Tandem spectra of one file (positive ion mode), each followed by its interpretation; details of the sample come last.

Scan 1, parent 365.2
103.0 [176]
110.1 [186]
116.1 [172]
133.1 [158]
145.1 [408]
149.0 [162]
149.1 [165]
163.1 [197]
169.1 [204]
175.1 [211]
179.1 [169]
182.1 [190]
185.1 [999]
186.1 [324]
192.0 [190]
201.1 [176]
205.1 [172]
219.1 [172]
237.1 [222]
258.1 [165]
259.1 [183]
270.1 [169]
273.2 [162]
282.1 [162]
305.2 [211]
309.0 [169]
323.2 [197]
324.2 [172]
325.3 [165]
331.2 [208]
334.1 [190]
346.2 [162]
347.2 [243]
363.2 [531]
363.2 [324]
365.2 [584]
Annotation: Tentative composition C18H30NaO6+. A better scan would help confirm this. RT 2.9 min.

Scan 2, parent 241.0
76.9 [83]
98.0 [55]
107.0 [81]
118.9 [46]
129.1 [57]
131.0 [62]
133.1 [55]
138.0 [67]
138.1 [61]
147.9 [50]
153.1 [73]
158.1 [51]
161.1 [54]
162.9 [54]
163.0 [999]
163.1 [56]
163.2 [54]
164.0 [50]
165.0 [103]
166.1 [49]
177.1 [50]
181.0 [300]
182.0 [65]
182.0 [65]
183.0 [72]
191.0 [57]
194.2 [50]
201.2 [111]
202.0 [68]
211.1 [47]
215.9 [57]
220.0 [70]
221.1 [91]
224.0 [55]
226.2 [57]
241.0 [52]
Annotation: Likely inorganic or metal-containing ion. A better scan would help confirm this. Estimated probability 0.74. RT 1.1 min.

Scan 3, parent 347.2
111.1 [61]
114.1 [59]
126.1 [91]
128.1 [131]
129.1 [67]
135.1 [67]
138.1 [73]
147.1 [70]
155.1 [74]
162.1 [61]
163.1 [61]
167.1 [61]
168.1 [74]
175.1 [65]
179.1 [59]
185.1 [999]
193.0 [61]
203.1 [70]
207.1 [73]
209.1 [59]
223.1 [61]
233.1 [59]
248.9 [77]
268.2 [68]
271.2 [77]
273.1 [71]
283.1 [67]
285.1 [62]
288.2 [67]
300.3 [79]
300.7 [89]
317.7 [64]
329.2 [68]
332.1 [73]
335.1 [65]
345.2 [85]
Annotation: Tentative composition C20H27O5+. A better scan would help confirm this. Estimated probability 0.84. RT 2.9 min.

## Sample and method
Source: Cyanobacteria
MS platform: maXis
Preparation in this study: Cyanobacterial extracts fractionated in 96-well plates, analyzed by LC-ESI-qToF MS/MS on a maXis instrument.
Method: LC-ESI-qToF MS/MS, maXis
Project: Cyanobacteria
